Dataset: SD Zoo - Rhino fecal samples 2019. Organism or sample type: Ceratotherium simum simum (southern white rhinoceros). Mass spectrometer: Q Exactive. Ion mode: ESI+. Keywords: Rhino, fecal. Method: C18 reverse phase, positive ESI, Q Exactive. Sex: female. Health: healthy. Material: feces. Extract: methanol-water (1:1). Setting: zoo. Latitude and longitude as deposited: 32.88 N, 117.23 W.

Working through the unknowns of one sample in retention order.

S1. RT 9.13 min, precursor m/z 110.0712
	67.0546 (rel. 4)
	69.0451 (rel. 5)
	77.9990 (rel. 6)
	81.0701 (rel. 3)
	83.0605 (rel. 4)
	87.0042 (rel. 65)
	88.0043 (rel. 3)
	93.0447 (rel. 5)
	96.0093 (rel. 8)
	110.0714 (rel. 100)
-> Ion C5H8N3+, likely [M+H]+ of C5H7N3; structure open.

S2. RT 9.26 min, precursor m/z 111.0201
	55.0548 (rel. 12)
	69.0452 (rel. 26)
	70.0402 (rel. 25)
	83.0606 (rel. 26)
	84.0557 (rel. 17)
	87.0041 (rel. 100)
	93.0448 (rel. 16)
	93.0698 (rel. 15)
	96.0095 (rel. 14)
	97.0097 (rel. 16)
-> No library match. No confident formula.

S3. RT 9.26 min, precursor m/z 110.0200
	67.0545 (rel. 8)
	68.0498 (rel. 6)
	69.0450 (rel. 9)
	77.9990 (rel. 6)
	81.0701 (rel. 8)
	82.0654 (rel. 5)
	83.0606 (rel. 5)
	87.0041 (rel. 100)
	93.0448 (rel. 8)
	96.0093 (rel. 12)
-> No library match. No confident formula.

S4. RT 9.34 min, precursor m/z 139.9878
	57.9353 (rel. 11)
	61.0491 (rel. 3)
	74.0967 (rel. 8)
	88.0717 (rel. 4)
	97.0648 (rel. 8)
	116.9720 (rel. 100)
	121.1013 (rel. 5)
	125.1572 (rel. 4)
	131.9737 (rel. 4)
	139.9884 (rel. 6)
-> Reads as inorganic or metal-containing ion. Confidence 0.80.

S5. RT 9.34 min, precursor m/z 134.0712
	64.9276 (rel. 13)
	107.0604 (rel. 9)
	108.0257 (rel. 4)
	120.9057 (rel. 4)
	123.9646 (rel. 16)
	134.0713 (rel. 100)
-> Best ion formula, uncertain: C7H8N3+.

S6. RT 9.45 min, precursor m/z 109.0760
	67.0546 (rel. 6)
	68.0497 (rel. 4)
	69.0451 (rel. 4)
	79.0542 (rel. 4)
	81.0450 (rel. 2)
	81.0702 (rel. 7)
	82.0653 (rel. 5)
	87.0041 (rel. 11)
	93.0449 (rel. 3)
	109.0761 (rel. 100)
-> The ion is C6H9N2+. Confidence 1.00.
Peaks:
109.0761 C6H9N2+ precursor
93.0449 C5H5N2+ (CH4 lost)
82.0653 C5H8N+ (HCN lost)
81.0450 C4H5N2+ (C2H4 lost)
69.0451 C3H5N2+ (C3H4 lost)
68.0497 C4H6N+ (C2H3N lost)
67.0546 C5H7+ (CH2N2 lost)

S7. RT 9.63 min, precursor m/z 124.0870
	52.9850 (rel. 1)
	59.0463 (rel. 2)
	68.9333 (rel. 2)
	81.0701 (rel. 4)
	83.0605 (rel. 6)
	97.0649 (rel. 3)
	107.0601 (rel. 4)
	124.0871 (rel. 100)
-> The ion is C6H10N3+.

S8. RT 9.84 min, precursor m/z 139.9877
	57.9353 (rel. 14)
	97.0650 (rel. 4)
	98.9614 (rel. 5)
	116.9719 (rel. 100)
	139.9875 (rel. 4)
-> Reads as inorganic or metal-containing ion. Confidence 0.80.

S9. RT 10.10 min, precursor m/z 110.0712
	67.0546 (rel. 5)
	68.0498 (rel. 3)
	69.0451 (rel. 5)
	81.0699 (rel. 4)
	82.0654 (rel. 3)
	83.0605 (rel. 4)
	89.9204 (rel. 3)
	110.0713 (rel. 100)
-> The ion is C5H8N3+.

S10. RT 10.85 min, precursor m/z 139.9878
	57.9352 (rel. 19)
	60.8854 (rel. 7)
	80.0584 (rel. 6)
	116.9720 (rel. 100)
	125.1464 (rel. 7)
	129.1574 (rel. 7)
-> Reads as inorganic or metal-containing ion. Confidence 0.65.

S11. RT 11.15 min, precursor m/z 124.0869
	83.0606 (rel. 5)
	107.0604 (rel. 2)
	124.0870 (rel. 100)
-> The ion is C6H10N3+. This scan alone may not settle the call. Confidence 0.98.
Peaks:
124.0870 C6H10N3+ precursor
107.0604 C6H7N2+ (NH3 lost)
83.0606 C4H7N2+ (C2H3N lost)

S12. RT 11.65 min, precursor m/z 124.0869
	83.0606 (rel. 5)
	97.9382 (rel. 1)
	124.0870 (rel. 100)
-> The ion is C6H10N3+. This scan alone may not settle the call. Confidence 0.98.
Peaks:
124.0870 C6H10N3+ precursor
83.0606 C4H7N2+ (C2H3N lost)

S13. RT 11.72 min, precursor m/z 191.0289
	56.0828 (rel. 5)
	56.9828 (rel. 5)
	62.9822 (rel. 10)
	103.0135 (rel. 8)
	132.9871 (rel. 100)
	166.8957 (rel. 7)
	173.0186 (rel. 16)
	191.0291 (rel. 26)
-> Reads as inorganic or metal-containing ion. Confidence 0.80.

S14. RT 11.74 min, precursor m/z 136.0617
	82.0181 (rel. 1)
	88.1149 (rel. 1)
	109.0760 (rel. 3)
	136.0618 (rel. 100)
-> Best ion formula, uncertain: C5H6N5+.

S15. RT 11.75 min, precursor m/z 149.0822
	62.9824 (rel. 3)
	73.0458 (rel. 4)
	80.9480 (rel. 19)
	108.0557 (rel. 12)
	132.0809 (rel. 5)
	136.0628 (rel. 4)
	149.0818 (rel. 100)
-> The ion is C7H9N4+. This scan alone may not settle the call.

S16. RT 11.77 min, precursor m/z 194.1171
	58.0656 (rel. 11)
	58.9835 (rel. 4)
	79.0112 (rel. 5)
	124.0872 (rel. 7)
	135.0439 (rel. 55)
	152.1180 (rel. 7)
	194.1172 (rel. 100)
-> Tentatively (4-carboxyphenyl)methyl-trimethylazanium, C[N+](C)(C)Cc1ccc(C(=O)O)cc1 (C11H16NO2, [M]+). Confidence 0.55.
Peaks:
194.1172 C11H16NO2+ precursor
135.0439 C8H7O2+ (C3H9N lost)
58.0656 C3H8N+ (C8H8O2 lost)
Ranked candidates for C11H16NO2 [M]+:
(4-carboxyphenyl)methyl-trimethylazanium, C[N+](C)(C)Cc1ccc(C(=O)O)cc1: 55%
(3-carboxyphenyl)methyl-trimethylazanium, C[N+](C)(C)Cc1cccc(C(=O)O)c1: 6%
not listed: 39%

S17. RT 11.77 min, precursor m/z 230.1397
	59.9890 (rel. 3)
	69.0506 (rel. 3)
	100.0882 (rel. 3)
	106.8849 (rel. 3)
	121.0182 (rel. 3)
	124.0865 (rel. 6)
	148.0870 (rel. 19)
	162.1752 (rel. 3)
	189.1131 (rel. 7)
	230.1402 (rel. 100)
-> The ion is C12H16N5+. This scan alone may not settle the call. Confidence 0.97.
Peaks:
230.1402 C12H16N5+ precursor
189.1131 C10H13N4+ (C2H3N lost)
148.0870 C8H10N3+ (C4H6N2 lost)
124.0865 C6H10N3+ (C6H6N2 lost)

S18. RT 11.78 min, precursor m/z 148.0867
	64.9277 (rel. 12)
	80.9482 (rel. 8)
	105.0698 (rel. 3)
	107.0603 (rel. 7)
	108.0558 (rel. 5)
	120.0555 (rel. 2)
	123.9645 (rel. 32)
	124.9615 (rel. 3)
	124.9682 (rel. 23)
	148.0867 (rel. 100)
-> Best ion formula, uncertain: C8H10N3+.

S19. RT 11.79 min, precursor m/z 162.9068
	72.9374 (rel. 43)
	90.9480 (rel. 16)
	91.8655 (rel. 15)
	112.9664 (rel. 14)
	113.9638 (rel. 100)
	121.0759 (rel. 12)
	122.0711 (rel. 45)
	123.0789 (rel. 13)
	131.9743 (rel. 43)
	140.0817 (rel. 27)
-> Reads as inorganic or metal-containing ion. Confidence 0.80.

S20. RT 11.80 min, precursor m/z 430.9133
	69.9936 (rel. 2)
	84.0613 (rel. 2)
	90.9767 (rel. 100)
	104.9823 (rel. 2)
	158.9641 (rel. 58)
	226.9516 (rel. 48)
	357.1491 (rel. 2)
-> Reads as salt cluster ion (C6H6O12Na7+). Confidence 0.84.

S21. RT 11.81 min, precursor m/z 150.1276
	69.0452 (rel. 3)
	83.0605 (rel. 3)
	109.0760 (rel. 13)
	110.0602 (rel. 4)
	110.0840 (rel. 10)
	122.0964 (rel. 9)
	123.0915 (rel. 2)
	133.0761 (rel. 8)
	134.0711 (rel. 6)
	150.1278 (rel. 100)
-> The ion is C10H16N+.

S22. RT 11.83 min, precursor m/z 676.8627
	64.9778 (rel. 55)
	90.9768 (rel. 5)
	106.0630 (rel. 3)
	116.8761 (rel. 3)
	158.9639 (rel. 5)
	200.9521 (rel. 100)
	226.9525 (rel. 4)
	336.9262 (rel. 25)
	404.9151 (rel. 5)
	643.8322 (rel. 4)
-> Reads as inorganic or metal-containing ion. Confidence 0.80.

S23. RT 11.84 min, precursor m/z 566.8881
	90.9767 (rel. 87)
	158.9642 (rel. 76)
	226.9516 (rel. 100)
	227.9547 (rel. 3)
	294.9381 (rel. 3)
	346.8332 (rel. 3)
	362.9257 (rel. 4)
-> Reads as inorganic or metal-containing ion. Confidence 0.80.

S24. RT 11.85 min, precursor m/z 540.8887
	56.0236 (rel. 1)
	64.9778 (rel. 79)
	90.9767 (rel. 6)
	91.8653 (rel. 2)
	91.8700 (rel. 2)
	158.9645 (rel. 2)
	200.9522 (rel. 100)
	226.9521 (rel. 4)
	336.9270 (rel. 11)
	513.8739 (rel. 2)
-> Reads as inorganic or metal-containing ion. Confidence 0.80.

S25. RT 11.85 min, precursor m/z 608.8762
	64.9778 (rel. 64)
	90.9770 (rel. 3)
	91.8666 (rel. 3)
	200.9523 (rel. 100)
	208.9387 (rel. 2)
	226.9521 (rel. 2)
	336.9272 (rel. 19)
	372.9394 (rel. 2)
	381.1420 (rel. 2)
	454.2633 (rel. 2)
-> Reads as inorganic or metal-containing ion. Confidence 0.80.

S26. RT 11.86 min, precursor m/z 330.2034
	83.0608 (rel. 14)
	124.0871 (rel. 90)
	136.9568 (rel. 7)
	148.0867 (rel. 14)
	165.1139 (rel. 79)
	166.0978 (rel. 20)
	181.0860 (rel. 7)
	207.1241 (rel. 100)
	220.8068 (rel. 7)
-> Best ion formula, uncertain: C16H24N7O+. This ion alone may not settle the call. Confidence 0.68.
Peaks:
207.1241 C10H15N4O+ (C6H9N3 lost)
166.0978 C8H12N3O+ (C8H12N4 lost)
165.1139 C8H13N4+ (C8H11N3O lost)
148.0867 C8H10N3+ (C8H14N4O lost)
124.0871 C6H10N3+
83.0608 C4H7N2+

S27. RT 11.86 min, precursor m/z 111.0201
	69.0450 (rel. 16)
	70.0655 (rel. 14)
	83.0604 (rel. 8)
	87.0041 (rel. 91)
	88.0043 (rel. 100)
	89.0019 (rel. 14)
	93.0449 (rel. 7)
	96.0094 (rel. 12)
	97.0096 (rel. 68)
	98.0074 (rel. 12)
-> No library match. No confident formula.

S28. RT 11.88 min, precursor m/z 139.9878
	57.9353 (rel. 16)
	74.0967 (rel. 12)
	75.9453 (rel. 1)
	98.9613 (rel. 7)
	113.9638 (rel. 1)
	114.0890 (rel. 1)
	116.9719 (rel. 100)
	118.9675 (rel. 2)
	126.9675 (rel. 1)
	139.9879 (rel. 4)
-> Reads as inorganic or metal-containing ion. This scan alone may not settle the call. Confidence 0.77.

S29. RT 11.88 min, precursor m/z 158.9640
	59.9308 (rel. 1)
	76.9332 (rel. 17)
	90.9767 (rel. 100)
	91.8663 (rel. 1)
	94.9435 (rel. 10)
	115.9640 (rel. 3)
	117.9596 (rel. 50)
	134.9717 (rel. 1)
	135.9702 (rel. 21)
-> Reads as inorganic or metal-containing ion. Confidence 0.80.

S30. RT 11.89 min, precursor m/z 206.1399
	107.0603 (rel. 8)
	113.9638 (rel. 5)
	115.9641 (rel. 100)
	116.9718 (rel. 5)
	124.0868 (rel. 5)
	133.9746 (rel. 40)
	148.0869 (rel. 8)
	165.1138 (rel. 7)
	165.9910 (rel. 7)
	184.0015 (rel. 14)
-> Best ion formula, uncertain: C10H16N5+. This scan alone may not settle the call. Some main peaks are unassigned, so the spectrum may be mixed.

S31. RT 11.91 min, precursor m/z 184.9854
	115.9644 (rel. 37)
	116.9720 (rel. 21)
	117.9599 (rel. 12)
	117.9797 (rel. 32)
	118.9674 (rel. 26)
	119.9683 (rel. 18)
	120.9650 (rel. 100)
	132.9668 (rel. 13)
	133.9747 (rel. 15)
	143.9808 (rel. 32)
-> Reads as inorganic or metal-containing ion. Confidence 0.80.

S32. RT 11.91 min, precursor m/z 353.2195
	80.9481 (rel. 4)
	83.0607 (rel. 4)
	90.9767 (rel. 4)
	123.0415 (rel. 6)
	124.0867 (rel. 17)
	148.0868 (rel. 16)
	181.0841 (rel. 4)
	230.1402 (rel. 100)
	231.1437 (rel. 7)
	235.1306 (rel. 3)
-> Reads as magnesium adduct ion (MgC13H35N3O4S+). This scan alone may not settle the call. Confidence 0.68.

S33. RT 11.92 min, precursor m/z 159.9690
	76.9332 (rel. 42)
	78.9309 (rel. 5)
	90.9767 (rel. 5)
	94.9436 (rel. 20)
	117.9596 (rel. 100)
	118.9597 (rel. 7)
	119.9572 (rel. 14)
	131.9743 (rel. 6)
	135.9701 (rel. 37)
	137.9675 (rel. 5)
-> Reads as inorganic or metal-containing ion. Confidence 0.80.

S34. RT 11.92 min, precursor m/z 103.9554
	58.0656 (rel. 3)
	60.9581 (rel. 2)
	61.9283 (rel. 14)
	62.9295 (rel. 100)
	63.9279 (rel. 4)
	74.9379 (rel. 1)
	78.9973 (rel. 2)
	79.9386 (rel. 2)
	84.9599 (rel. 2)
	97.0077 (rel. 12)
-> Reads as inorganic or metal-containing ion. Confidence 0.80.
